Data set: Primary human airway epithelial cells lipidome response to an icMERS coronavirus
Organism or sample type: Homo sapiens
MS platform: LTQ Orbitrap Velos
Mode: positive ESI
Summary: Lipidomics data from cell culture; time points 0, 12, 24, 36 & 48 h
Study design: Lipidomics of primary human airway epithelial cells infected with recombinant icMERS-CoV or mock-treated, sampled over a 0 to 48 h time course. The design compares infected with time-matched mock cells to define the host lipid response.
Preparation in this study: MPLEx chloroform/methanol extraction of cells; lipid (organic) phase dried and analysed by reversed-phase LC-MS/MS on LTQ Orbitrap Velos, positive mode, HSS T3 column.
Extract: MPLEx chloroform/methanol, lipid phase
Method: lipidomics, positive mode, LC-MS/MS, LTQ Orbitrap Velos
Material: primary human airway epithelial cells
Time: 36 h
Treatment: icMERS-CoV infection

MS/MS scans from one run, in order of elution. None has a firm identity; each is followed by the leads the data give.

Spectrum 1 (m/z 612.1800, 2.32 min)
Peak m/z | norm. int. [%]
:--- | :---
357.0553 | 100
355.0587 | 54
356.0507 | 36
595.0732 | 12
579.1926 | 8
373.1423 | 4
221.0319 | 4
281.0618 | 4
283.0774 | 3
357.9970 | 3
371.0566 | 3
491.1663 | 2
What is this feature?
Likely siloxane background ion. This scan alone may not settle the call.

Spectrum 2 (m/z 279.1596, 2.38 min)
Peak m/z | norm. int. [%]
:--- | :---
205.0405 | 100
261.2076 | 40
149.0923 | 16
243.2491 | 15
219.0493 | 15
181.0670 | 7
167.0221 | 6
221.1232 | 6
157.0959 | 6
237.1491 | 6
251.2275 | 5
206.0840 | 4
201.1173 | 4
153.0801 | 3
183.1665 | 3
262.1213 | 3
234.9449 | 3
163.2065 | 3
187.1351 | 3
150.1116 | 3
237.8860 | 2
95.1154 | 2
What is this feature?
Best ion formula, uncertain: C16H23O4+. This scan alone may not settle the call. Much of the strong signal is not assigned to this ion.

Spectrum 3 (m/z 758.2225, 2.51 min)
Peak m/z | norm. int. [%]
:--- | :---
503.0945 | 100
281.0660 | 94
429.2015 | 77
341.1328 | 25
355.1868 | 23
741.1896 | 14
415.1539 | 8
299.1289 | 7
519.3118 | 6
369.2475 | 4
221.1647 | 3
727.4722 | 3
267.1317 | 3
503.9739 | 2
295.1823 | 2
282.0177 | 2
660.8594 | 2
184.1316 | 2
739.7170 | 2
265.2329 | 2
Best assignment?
Likely siloxane background ion. This scan alone may not settle the call.

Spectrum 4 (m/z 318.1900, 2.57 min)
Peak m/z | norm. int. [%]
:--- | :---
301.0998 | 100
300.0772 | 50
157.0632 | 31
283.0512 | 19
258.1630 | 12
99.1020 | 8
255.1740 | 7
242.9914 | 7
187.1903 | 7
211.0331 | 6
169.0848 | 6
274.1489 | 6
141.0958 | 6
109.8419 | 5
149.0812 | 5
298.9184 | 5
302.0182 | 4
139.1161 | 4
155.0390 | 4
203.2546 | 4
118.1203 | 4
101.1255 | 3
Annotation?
The ion is C15H28NO6+. This scan alone may not settle the call. Much of the strong signal is not assigned to this ion.

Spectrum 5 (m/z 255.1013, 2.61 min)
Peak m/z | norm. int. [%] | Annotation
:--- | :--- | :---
255.1012 | 100 | C8H19N2O5S+ (precursor)
147.1129 | 95 | C6H15N2O2+
157.1337 | 30 | C8H17N2O+ loss of H2O4S
207.0800 | 12 | C7H15N2O3S+ loss of CH4O2
237.0905 | 6 | C8H17N2O4S+ loss of H2O
156.1258 | 5 | 
128.0945 | 4 | 
220.0878 | 3 | 
Which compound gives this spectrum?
C8H19N2O5S+; most likely C8H18N2O5S as [M+H]+. No structure assigned.
Possible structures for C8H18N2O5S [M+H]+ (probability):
  O=S(=O)(O)CC[N+]1([O-])CCN(CCO)CC1 (in silico), p=21%
  something else, p=79%

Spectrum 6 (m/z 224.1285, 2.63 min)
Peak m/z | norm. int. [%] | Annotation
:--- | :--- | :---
224.1283 | 100 | C12H18NO3+ (precursor)
165.0547 | 19 | C9H9O3+ loss of C3H9N
207.1382 | 7 | 
126.0914 | 7 | C7H12NO+ loss of C5H6O2
206.1169 | 5 | C12H16NO2+ loss of H2O
121.0648 | 5 | C8H9O+
189.1275 | 3 | 
196.9661 | 3 | 
98.0966 | 3 | C6H12N+
206.0807 | 3 | 
93.0700 | 3 | C7H9+
140.0708 | 2 | C7H10NO2+ loss of C5H8O
188.1070 | 2 | C12H14NO+ loss of 2 H2O
178.0861 | 1 | C10H12NO2+ loss of C2H6O
161.1326 | 1 | 
179.1431 | 1 | 
206.1541 | 1 | 
171.1169 | 1 | 
147.1174 | 1 | C11H15+ loss of CH3NO3
206.0450 | 1 | 
145.0647 | 1 | 
105.0339 | 1 | 
Identity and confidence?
Best ion formula, uncertain: C12H18NO3+.

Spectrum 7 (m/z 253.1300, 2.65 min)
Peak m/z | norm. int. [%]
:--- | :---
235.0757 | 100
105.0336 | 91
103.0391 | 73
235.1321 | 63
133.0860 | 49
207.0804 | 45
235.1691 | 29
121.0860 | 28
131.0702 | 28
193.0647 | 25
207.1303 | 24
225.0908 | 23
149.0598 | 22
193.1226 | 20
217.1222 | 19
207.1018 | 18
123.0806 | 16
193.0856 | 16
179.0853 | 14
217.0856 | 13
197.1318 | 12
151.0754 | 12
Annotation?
By mass alone: 121.0860 C5H13O3+, 103.0391 C4H7O3+. No formula scored well. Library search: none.

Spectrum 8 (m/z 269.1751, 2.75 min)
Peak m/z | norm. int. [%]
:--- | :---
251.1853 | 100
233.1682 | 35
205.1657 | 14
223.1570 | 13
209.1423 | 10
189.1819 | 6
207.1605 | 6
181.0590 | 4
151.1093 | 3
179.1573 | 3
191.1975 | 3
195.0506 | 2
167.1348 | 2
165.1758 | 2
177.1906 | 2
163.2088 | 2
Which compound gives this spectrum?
The ion is C15H25O4+. This scan alone may not settle the call. Much of the strong signal is not assigned to this ion.

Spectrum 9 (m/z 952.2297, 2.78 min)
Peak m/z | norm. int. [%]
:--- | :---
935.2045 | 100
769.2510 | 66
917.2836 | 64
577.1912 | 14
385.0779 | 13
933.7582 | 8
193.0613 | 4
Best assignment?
Best ion formula, uncertain: C48H42NO20+. This scan alone may not settle the call.

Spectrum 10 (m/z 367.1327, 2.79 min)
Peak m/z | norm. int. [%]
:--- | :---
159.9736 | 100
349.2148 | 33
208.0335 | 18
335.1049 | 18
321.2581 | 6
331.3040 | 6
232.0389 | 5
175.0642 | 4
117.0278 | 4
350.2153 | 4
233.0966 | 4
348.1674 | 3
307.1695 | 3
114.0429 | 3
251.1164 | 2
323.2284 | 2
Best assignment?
The ion is C17H23N2O5S+. This scan alone may not settle the call. Much of the strong signal is not assigned to this ion.

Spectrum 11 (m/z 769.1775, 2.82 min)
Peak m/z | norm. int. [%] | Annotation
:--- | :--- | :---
193.0497 | 100 | C10H9O4+
149.0235 | 25 | C8H5O3+
769.1765 | 14 | C40H33O16+ (precursor)
385.0923 | 7 | C20H17O8+
359.0764 | 2 | 
237.0759 | 2 | 
Best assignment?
Best ion formula, uncertain: C40H33O16+.
Possible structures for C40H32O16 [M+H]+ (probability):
  O=C1OCCOC(=O)c2ccc(cc2)C(=O)OCCOC(=O)c2ccc(cc2)C(=O)OCCOC(=O)c2ccc(cc2)C(=O)OCCOC(=O)c2ccc1cc2, p=33%
  something else, p=67%

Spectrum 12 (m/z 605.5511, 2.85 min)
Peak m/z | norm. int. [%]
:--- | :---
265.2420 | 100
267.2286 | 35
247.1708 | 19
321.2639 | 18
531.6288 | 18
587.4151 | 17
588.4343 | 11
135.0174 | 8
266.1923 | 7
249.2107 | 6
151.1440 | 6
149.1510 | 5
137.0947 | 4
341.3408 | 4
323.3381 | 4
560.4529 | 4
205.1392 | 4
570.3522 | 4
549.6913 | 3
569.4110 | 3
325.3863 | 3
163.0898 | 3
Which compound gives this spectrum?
The ion is C39H73O4+. This scan alone may not settle the call.

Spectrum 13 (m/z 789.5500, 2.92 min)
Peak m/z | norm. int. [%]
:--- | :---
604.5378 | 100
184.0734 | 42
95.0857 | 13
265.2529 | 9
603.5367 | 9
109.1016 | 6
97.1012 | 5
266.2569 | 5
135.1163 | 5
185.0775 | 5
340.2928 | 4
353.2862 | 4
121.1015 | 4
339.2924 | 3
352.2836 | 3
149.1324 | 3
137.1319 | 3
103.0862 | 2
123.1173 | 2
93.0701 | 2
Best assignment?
By mass alone: 135.1163 C10H15+, 109.1016 C8H13+, 97.1012 C7H13+, 95.0857 C7H11+. No formula scored well. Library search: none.

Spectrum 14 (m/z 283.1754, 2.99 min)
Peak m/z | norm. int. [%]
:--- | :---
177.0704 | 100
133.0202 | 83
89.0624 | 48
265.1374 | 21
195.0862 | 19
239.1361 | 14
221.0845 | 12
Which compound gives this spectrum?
Best ion formula, uncertain: C12H27O7+. This scan alone may not settle the call. Much of the strong signal is not assigned to this ion.

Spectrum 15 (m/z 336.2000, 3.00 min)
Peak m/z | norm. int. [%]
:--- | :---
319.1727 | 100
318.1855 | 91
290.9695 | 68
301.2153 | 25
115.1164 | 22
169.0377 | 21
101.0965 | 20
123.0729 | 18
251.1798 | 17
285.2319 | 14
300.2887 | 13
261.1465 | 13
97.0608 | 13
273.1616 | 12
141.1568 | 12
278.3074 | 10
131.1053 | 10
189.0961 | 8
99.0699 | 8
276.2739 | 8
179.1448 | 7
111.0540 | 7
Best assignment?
Precursor loses NH3 to 319.1727. By mass alone: 101.0965 C6H13O+. No formula scored well. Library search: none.

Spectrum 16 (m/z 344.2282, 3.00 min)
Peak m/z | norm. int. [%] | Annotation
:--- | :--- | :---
133.0860 | 100 | C6H13O3+
327.2018 | 34 | C14H31O8+ loss of NH3
177.1122 | 24 | C8H17O4+
283.1762 | 5 | C12H27O7+ loss of C2H7NO
239.1490 | 5 | C10H23O6+
281.1381 | 4 | 
169.0864 | 3 | 
221.1394 | 3 | 
326.1494 | 3 | 
195.1235 | 2 | 
109.0647 | 2 | 
123.0806 | 2 | 
Identity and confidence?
[M+NH4]+ of C14H30O8; best candidate, uncertain: heptaethylene glycol, OCCOCCOCCOCCOCCOCCOCCO. Class: Organooxygen compounds.
Possible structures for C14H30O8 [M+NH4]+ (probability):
  heptaethylene glycol, OCCOCCOCCOCCOCCOCCOCCO, p=59%
  something else, p=41%

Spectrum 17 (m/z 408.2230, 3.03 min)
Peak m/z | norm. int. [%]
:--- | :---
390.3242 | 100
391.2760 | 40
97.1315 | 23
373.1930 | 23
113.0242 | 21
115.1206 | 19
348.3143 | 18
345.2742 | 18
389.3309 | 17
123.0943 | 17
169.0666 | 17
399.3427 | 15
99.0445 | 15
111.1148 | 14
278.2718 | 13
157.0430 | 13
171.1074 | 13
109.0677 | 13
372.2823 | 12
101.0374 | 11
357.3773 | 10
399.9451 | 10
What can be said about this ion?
By mass alone: 113.0242 C5H5O3+, 99.0445 C5H7O2+. No formula scored well. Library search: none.

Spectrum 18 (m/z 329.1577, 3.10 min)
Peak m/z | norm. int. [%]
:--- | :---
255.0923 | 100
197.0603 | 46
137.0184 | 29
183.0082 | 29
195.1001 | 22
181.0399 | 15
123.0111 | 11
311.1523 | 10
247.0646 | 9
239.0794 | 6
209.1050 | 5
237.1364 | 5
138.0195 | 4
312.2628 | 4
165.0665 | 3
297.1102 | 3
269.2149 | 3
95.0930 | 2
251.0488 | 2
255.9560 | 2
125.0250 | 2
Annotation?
Best ion formula, uncertain: C14H26NaO7+. This scan alone may not settle the call. Much of the strong signal is not assigned to this ion.

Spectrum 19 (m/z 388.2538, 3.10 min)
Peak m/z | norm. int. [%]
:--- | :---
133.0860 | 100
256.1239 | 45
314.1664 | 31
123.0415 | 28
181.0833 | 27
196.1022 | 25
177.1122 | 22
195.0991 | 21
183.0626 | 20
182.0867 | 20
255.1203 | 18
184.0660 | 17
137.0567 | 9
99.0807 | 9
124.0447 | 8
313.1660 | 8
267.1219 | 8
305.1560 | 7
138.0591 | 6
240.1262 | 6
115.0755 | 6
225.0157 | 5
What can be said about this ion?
[M+NH4]+ of C16H34O9; best candidate, uncertain: Octaethylene glycol, OCCOCCOCCOCCOCCOCCOCCOCCO.

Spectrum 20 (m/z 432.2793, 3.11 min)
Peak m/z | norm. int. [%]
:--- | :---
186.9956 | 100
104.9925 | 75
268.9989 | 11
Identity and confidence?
Best ion formula, uncertain: C18H42NO10+. This scan alone may not settle the call.

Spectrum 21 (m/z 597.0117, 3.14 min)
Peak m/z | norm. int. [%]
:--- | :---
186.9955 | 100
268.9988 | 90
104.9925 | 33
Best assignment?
Reads as salt cluster ion (C14H21O14Na8+).

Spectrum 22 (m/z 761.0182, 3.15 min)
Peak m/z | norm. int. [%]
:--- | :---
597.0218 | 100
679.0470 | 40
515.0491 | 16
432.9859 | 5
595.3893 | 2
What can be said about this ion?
Reads as salt cluster ion (C18H27O18Na10+). This scan alone may not settle the call.
